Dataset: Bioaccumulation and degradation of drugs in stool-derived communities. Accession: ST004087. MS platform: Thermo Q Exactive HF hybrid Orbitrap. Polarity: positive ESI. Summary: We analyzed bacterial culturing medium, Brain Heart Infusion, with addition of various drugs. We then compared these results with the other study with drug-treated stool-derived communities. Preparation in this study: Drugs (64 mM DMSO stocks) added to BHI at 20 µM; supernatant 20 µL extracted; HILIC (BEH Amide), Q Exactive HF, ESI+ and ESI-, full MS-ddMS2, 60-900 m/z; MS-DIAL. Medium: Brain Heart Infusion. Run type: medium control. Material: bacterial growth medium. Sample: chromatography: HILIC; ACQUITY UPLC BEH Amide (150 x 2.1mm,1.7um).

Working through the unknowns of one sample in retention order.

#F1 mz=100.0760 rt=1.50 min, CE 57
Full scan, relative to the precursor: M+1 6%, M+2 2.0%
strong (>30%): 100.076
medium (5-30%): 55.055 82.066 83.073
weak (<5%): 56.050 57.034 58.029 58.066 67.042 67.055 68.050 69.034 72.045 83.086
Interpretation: Ion C5H10NO+, likely [M+H]+ of C5H9NO; structure open. Confidence 0.86.
Peak assignments: 55.055 C4H7+; 56.050 C3H6N+; 57.034 C3H5O+; 58.029 C2H4NO+; 58.066 C3H8N+; 68.050 C4H6N+; 69.034 C4H5O+; 72.045 C3H6NO+; 82.066 C5H8N+; 100.076 C5H10NO+ precursor

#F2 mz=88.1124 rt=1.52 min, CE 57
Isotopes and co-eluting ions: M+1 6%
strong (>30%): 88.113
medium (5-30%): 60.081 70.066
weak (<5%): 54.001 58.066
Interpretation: Ion C5H14N+, likely [M+H]+ of C5H13N; structure open.

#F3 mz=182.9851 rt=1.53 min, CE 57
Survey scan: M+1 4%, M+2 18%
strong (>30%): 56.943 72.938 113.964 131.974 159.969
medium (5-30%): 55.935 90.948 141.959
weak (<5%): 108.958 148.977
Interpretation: Likely inorganic or metal-containing ion. Confidence 0.80.

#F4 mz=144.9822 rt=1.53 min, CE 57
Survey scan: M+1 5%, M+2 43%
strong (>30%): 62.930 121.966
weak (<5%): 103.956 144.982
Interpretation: Likely inorganic or metal-containing ion. Confidence 0.80.

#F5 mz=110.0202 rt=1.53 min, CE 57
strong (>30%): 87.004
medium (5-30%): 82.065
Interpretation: Reads as magnesium adduct ion (MgC2H4N3O+). A better scan would help confirm this. Confidence 0.90.

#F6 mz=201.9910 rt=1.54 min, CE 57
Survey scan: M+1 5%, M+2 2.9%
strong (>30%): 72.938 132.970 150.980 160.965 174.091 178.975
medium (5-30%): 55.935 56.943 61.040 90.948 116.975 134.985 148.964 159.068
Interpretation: Likely inorganic or metal-containing ion. Confidence 0.80.

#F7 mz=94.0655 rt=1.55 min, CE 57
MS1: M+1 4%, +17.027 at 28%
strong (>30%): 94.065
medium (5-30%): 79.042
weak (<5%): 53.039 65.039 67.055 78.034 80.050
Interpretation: Ion formula C6H8N+; adduct and structure open. Class: Pyridines and derivatives. Confidence 0.99.
Ranked candidates: 0.30 N-Methylpyridinium, C[n+]1ccccc1 as [M]+; 0.05 4-Methylpyridine, Cc1ccncc1 as [M+H]+; 0.04 3-Methylpyridine, Cc1cccnc1 as [M+H]+; 0.03 2-Methylpyridine, Cc1ccccn1 as [M+H]+; 0.58 not listed
Peak assignments: 53.039 C4H5+; 65.039 C5H5+; 67.055 C5H7+; 78.034 C5H4N+; 79.042 C5H5N+•; 80.050 C5H6N+; 94.065 C6H8N+ precursor

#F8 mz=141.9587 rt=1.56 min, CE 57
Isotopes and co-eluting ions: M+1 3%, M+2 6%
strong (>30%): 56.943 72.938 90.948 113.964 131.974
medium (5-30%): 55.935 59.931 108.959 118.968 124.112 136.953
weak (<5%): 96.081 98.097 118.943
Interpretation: Likely inorganic or metal-containing ion. Confidence 0.80.

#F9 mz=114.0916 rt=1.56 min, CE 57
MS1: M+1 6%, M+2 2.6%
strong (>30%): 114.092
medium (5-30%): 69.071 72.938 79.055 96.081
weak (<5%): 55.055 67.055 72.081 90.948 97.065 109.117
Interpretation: Ion C6H12NO+, likely [M+H]+ of C6H11NO; structure open. Confidence 0.76.
Ranked candidates: 0.10 Caprolactam, OC1=NCCCCC1 as [M+H]+; 0.04 Aminocaproic acid, NCCCCCC(=O)O as [M+H-H2O]+; 0.04 Leucine, CC(C)CC(N)C(=O)O as [M+H-H2O]+; 0.03 3-iminohexan-2-one, CCCC(=N)C(C)=O as [M+H]+; 0.79 not listed
Peak assignments: 55.055 C4H7+; 67.055 C5H7+; 69.071 C5H9+; 72.081 C4H10N+; 79.055 C6H7+; 96.081 C6H10N+; 97.065 C6H9O+; 114.092 C6H12NO+ precursor

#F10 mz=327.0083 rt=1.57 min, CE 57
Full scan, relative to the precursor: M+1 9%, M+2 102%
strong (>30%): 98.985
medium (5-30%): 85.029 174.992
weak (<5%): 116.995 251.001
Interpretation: Tentative composition C9H19Cl3O4P+. Class: Organic phosphoric acids and derivatives. Confidence 0.88.
Ranked candidates for C9H18Cl3O4P [M+H]+: 0.30 Tris(1-chloro-2-propyl)phosphate, CC(CCl)OP(=O)(OC(C)CCl)OC(C)CCl; 0.04 Tris(2-chloropropyl) phosphate, CC(Cl)COP(=O)(OCC(C)Cl)OCC(C)Cl; 0.66 not listed

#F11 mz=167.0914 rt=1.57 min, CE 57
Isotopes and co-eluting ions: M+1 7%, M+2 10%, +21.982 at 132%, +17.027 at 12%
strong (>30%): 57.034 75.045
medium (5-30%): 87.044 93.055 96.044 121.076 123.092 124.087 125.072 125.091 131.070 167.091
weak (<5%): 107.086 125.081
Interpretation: [M+H]+ of C6H14O5; best candidate, uncertain: Diglycerol, OCC(O)COCC(O)CO. Class: Glycerolipids. Confidence 0.70.
Ranked candidates for C6H14O5 [M+H]+: 0.70 Diglycerol, OCC(O)COCC(O)CO; 0.30 not listed
Peak assignments: 57.034 C3H5O+; 75.045 C3H7O2+; 87.044 C4H7O2+; 93.055 C3H9O3+; 131.070 C6H11O3+; 167.091 C6H15O5+ precursor

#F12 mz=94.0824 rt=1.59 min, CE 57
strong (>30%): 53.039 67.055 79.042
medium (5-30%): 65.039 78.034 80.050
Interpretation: No confident match or formula. The spectrum may be mixed.

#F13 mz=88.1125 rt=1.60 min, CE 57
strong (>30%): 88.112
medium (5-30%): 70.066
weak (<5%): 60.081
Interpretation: Ion C5H14N+, likely [M+H]+ of C5H13N; structure open.

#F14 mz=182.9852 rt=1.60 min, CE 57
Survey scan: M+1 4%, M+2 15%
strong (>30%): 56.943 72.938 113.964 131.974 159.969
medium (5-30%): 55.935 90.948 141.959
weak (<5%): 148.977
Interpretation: Likely inorganic or metal-containing ion. Confidence 0.80.

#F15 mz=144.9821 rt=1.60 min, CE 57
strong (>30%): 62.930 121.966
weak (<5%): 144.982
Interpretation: Likely inorganic or metal-containing ion. Confidence 0.80.

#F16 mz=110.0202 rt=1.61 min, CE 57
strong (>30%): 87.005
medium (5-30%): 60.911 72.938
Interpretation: Reads as magnesium adduct ion (MgC2H4N3O+). A better scan would help confirm this. Confidence 0.90.

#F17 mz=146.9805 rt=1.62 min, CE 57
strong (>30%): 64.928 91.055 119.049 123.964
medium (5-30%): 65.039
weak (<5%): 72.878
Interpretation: Likely inorganic or metal-containing ion. Confidence 0.80.

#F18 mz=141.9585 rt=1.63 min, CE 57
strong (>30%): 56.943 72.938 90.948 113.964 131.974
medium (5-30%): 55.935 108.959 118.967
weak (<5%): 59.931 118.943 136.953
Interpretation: Likely inorganic or metal-containing ion. Confidence 0.80.

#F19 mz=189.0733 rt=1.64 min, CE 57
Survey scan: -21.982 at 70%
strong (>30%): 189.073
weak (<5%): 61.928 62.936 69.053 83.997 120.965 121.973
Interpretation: Ion formula C6H14NaO5+; adduct and structure open. This ion alone may not settle the call.

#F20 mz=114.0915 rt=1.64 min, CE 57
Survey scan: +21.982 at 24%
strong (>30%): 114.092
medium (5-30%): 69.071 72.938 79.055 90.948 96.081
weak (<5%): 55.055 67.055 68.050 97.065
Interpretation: Ion C6H12NO+, likely [M+H]+ of C6H11NO; structure open. Confidence 0.76.
Ranked candidates: 0.10 Caprolactam, OC1=NCCCCC1 as [M+H]+; 0.04 Aminocaproic acid, NCCCCCC(=O)O as [M+H-H2O]+; 0.04 Leucine, CC(C)CC(N)C(=O)O as [M+H-H2O]+; 0.03 3-iminohexan-2-one, CCCC(=N)C(C)=O as [M+H]+; 0.79 not listed
Peak assignments: 55.055 C4H7+; 67.055 C5H7+; 68.050 C4H6N+; 69.071 C5H9+; 79.055 C6H7+; 96.081 C6H10N+; 97.065 C6H9O+; 114.092 C6H12NO+ precursor

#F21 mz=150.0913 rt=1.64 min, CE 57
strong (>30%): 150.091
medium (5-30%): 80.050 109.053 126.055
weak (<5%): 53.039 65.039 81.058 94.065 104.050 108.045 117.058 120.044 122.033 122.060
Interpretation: Ion formula C9H12NO+; adduct and structure open. Confidence 0.97.
Peak assignments: 53.039 C4H5+; 65.039 C5H5+; 80.050 C5H6N+; 94.065 C6H8N+; 104.050 C7H6N+; 108.045 C6H6NO+; 109.053 C6H7NO+•; 117.058 C8H7N+•; 120.044 C7H6NO+; 122.060 C7H8NO+; 150.091 C9H12NO+ precursor

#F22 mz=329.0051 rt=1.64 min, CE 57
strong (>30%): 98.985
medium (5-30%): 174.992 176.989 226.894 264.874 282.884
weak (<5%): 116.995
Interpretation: Tentative composition C9H19Cl3O4P+. Class: Organic phosphoric acids and derivatives. The selected precursor is its M+2 isotope peak. Confidence 0.84.

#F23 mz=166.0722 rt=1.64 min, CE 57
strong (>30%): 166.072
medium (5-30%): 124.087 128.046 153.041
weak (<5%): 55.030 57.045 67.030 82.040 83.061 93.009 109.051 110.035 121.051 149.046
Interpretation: Ion C6H8N5O+, likely [M+H]+ of C6H7N5O; structure open.

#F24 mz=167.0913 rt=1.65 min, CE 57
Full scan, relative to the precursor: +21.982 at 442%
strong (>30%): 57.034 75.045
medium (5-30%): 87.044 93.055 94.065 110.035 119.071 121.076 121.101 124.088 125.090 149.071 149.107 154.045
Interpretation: Ion C6H15O5+, likely [M+H]+ of C6H14O5; structure open. This spectrum alone may not be enough to confirm it. Confidence 0.70.
Ranked candidates for C6H14O5 [M+H]+: 0.51 Diglycerol, OCC(O)COCC(O)CO; 0.49 not listed
Peak assignments: 57.034 C3H5O+; 75.045 C3H7O2+; 87.044 C4H7O2+; 93.055 C3H9O3+; 119.071 C5H11O3+

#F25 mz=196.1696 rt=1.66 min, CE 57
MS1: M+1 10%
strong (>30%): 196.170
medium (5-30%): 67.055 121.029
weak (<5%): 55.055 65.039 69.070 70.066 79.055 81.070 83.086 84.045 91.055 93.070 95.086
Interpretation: Ion C12H22NO+, likely [M+H]+ of C12H21NO; structure open. Confidence 0.72.
Ranked candidates for C12H21NO [M+H]+: 0.16 5-[(E)-oct-1-enyl]pyrrolidin-2-one, CCCCCCC=CC1CCC(=O)N1; 0.84 not listed
Peak assignments: 55.055 C4H7+; 65.039 C5H5+; 67.055 C5H7+; 69.070 C5H9+; 70.066 C4H8N+; 79.055 C6H7+; 81.070 C6H9+; 83.086 C6H11+; 84.045 C4H6NO+; 91.055 C7H7+; 93.070 C7H9+; 95.086 C7H11+; 196.170 C12H22NO+ precursor

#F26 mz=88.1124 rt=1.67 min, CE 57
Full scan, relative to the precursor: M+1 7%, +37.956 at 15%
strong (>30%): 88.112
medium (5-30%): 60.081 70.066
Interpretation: Ion C5H14N+, likely [M+H]+ of C5H13N; structure open.

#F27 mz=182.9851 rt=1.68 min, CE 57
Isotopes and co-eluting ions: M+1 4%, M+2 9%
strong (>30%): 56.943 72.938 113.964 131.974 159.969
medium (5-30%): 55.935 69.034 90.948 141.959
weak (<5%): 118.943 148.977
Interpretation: Likely inorganic or metal-containing ion. Confidence 0.80.

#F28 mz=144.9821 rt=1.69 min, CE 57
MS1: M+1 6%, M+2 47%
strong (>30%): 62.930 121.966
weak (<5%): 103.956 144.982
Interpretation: Likely inorganic or metal-containing ion. Confidence 0.80.

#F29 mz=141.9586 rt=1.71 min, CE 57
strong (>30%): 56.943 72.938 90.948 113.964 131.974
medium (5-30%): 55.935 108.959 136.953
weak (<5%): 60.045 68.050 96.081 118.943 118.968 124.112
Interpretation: Likely inorganic or metal-containing ion. Confidence 0.80.
